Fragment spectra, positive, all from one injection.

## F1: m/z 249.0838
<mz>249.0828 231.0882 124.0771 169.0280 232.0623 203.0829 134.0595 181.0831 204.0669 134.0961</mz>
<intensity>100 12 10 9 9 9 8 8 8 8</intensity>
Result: The ion is C10H14N2NaO4+. Another ion of the same compound would help confirm this. RT = 118 s

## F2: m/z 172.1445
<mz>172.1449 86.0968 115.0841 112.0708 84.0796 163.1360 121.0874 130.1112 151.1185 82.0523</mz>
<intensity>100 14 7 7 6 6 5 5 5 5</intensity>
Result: Fragments with one fitting formula: 86.0968 C5H12N+. Possible markers: 86.0968 (leucine or isoleucine immonium). RT = 138 s

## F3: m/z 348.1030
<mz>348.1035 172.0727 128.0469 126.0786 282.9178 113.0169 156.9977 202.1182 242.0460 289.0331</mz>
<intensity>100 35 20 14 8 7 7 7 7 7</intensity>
<label>"precursor" "" "" "" "" "" "C2H5O8+" "C8H16N3O3+" "" ""</label>
Result: Tentatively Cc1ncc([N+](=O)[O-])n1CCOC1OC(C(=O)O)C(O)C(O)C1O or a related isomer (C12H17N3O9, [M+H]+). Confidence 0.68. RT = 89 s.
Candidates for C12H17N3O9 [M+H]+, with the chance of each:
- Cc1ncc([N+](=O)[O-])n1CCOC1OC(C(=O)O)C(O)C(O)C1O, p=0.68
- other, p=0.32

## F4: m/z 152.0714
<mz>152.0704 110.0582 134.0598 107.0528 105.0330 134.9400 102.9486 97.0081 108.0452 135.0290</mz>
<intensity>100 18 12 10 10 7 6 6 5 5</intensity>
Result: Ion formula probably C8H10NO2+. A better scan would help confirm this. RT = 73 s

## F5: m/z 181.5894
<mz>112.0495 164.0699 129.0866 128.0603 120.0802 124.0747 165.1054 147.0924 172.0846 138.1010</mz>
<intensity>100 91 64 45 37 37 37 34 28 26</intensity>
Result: Unknown. RT = 137 s

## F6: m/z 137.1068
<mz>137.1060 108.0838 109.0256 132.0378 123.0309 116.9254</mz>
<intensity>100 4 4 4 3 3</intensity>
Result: Ion formula probably C8H13N2+. RT = 106 s

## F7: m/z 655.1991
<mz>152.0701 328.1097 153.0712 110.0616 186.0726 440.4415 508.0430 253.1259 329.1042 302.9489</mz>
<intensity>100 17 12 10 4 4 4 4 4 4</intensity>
<label>"C8H10NO2+" "C25H14N+" "" "" "" "" "" "" "" ""</label>
Result: The ion is C28H35N2O16+. A better scan would help confirm this. Confidence 0.97. RT = 80 s.
Candidates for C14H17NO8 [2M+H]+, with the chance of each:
- Acetaminophen glucuronide, CC(=O)Nc1ccc(OC2OC(C(=O)O)C(O)C(O)C2O)cc1, p=0.30
- other, p=0.70

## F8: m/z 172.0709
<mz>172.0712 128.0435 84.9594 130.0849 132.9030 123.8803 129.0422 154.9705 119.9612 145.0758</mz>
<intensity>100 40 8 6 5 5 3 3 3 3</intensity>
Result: Ion formula probably C6H10N3O3+. RT = 95 s

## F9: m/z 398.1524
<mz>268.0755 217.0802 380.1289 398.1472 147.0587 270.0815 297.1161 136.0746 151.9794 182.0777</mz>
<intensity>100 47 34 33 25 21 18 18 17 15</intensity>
<label>"" "C8H13N2O5+" "" "" "" "" "" "C8H10NO+" "" "C7H13NNaO3+"</label>
Result: Ion formula probably C15H25N3NaO8+. Another ion of the same compound would help confirm this. Confidence 0.65. RT = 129 s

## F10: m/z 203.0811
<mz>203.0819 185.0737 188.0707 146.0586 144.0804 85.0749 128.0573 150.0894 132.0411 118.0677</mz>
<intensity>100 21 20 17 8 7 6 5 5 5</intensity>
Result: Ion formula probably C11H11N2O2+. RT = 133 s

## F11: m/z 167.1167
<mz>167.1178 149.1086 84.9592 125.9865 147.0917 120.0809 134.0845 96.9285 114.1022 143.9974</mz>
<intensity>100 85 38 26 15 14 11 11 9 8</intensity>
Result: Fragments with one fitting formula: 120.0809 C8H10N+. Possible markers: 120.0809 (phenylalanine immonium). RT = 100 s

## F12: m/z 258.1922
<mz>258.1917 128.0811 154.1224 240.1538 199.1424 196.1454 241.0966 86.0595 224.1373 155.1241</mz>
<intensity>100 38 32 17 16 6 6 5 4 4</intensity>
<label>"precursor" "C5H10N3O+" "C9H16NO+" "" "" "" "" "C4H8NO+" "" ""</label>
Result: C11H24N5O2+; most likely C11H23N5O2 as [M+H]+. No structure assigned. Class: Carboxylic acids and derivatives. Confidence 0.79. RT = 139 s.
Candidates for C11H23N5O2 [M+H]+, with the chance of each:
- CC(C)CC(NC(=O)CCCN=C(N)N)C(N)=O (in silico), p=0.12
- CCC(C)C(NC(=O)CCCN=C(N)N)C(N)=O (in silico), p=0.05
- other, p=0.83

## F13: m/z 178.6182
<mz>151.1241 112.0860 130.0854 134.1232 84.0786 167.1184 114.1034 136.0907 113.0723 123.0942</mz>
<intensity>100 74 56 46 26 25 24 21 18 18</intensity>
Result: Unknown. RT = 137 s

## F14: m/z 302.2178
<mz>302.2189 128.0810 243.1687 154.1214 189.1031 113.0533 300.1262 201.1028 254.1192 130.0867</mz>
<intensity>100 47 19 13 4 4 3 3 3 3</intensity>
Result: Fragments with one fitting formula: 128.0810 C5H10N3O+. RT = 143 s

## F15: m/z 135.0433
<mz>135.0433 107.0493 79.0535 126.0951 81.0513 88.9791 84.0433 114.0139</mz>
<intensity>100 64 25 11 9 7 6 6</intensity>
<label>"precursor" "C7H7O+ loss of CO" "C6H7+ loss of C2O2" "" "" "" "" ""</label>
Result: Ion formula probably C8H7O2+. May be an in-source fragment. Confidence 0.86. RT = 121 s

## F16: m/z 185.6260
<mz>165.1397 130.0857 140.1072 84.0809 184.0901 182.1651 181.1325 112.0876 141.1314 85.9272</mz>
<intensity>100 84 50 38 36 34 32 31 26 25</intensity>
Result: No annotation. RT = 154 s

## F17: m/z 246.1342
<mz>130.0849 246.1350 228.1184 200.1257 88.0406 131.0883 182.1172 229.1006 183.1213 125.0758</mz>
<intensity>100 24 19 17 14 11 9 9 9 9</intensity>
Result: Candidate ion formulas, none certain: C11H20NO5+ (21% of fragment height). RT = 120 s

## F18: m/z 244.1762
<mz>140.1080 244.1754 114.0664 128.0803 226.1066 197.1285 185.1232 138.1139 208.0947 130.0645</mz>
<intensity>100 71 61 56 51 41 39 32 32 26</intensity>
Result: No annotation. RT = 105 s

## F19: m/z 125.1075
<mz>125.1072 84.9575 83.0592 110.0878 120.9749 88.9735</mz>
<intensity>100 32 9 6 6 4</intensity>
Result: Ion formula probably C7H13N2+. RT = 85 s

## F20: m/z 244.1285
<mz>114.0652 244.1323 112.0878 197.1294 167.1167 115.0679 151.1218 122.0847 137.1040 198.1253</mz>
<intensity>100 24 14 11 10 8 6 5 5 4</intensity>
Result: Fragments with one fitting formula: 114.0652 C4H8N3O+. Candidate ion formulas, none certain: C10H18N3O4+ (46% of fragment height). RT = 92 s

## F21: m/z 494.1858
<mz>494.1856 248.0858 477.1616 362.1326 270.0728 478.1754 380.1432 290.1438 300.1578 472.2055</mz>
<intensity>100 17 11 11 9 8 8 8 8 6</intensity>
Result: C19H29N5NaO9+; most likely C19H29N5O9 as [M+Na]+. No structure assigned. Another ion of the same compound would help confirm this. Confidence 0.86. RT = 140 s

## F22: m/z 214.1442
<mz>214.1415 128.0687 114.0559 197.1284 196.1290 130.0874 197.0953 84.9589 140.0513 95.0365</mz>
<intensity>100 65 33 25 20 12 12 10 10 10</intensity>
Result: Not annotated. RT = 123 s

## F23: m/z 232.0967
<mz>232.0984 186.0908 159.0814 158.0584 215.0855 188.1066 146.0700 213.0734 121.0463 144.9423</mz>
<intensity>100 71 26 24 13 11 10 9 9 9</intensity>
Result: Losses from the precursor: CO2 to 188.1066, CH2O2 to 186.0908. RT = 144 s

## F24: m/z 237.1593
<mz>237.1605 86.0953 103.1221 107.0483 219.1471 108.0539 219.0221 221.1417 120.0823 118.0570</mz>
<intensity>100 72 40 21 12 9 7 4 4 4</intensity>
<label>"precursor" "C5H12N+" "C5H15N2+" "C7H7O+" "" "" "" "" "" ""</label>
Result: The ion is C13H21N2O2+. A better scan would help confirm this. Confidence 0.92. RT = 147 s

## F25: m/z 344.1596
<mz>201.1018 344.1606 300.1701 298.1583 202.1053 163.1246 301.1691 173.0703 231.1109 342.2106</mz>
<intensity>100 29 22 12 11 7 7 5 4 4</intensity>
<label>"C12H13N2O+" "precursor" "C17H22N3O2+ loss of CO2" "" "" "" "" "C10H9N2O+" "C13H15N2O2+" ""</label>
Result: C18H22N3O4+; most likely C18H21N3O4 as [M+H]+. No structure assigned. A better scan would help confirm this. Confidence 0.78. RT = 129 s.
Candidates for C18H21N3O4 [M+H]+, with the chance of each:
- CC1COc2c(N3CCN(C)CC3)ccc3c(=O)c(C(=O)O)cn1c23, p=0.11
- other, p=0.89

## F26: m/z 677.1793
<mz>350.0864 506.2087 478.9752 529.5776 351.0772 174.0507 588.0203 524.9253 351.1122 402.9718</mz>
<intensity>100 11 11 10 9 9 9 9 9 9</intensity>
<label>"C16H16NO8+" "" "" "" "" "" "" "" "" ""</label>
Result: Tentatively Acetaminophen glucuronide, CC(=O)Nc1ccc(OC2OC(C(=O)O)C(O)C(O)C2O)cc1 or a related isomer (C14H17NO8, [2M+Na]+). Another ion of the same compound would help confirm this. Confidence 0.54. RT = 78 s

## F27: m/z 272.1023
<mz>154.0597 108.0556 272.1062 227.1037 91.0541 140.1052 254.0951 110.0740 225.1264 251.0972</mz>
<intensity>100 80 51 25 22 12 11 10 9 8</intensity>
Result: Fragments with one fitting formula: 154.0597 C6H8N3O2+, 91.0541 C7H7+. Possible markers: 91.0541 (benzyl or tropylium). Candidate ion formulas, none certain: C14H14N3O3+ (39% of fragment height). RT = 127 s

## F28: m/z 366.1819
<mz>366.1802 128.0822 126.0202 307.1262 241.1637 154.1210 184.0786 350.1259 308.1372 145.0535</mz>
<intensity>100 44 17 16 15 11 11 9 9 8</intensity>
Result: No confident match or formula. RT = 144 s

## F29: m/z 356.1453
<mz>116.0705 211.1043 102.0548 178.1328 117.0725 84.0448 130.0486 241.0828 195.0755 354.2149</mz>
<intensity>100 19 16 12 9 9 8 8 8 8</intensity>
<label>"C5H10NO2+" "" "C4H8NO2+" "C10H16N3+" "" "C4H6NO+" "C5H8NO3+" "" "C9H11N2O3+" ""</label>
Result: C15H22N3O7+; most likely C15H21N3O7 as [M+H]+. No structure assigned. Confidence 0.79. RT = 134 s

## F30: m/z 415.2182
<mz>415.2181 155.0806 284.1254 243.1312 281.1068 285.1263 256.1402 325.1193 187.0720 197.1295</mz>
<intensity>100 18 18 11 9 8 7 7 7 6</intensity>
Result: The ion is C18H31N4O7+. A better scan would help confirm this. RT = 147 s

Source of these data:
Organism or sample type: Homo sapiens
Acquired on: maXis
Study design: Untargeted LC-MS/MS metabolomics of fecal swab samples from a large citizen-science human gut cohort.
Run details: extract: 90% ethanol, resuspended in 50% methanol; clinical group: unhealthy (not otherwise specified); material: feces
Project: AmericanGut3K dataset
Accession: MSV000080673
